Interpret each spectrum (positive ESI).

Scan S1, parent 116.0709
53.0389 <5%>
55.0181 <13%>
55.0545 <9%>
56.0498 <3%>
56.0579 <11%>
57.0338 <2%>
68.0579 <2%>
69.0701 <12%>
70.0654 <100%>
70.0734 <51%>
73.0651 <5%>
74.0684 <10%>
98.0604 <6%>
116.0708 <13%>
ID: Tentatively Proline, O=C(O)C1CCCN1 (C5H9NO2, [M+H]+). Class: Carboxylic acids and derivatives. Estimated probability 0.58. The spectrum may be mixed. Observed at 190 s. Energy setting: 40.
Assigned peaks: 116.0708 precursor; 98.0604 C5H8NO+ (H2O lost); 73.0651 C4H9O+ (HNCO lost); 70.0654 C4H8N+ (CH2O2 lost); 55.0545 C4H7+ (CH3NO2 lost); 55.0181 C3H3O+ (C2H7NO lost); 53.0389 C4H5+ (CH5NO2 lost)
Structure candidates for C5H9NO2 [M+H]+, most likely first: Proline, O=C(O)C1CCCN1 (0.58); 2-(prop-1-enylamino)acetic acid, CC=CNCC(=O)O (0.10); other (0.32)

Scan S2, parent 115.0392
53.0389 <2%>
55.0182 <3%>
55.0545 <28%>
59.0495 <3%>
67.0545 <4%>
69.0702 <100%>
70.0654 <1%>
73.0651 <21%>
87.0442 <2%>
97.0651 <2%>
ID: The ion is C5H7O3+. This scan alone may not settle the call. Some main peaks are unassigned, so the spectrum may be mixed. The spectrum may be mixed. Observed at 191 s. Energy setting: 40.

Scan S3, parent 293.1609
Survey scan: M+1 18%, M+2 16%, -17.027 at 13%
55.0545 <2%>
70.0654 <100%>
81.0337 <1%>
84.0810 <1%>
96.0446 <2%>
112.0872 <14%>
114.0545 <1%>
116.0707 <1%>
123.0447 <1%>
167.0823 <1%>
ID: Best ion formula, uncertain: C14H21N4O3+. Estimated probability 0.58. Observed at 192 s. Energy setting: 40.
Assigned peaks: 112.0872 C5H10N3+; 70.0654 C4H8N+

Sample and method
Source: Homo sapiens
MS platform: Thermo Fusion Tribrid Orbitrap
Sample metadata: extract: 80% methanol with 0.1% formic acid; material: feces; treatment: defined diet; chromatography: Reversed phase; BEH C18 column (2.1 × 100 mm, 1.7 µm particle size; )
Study: Global profiling for human feces
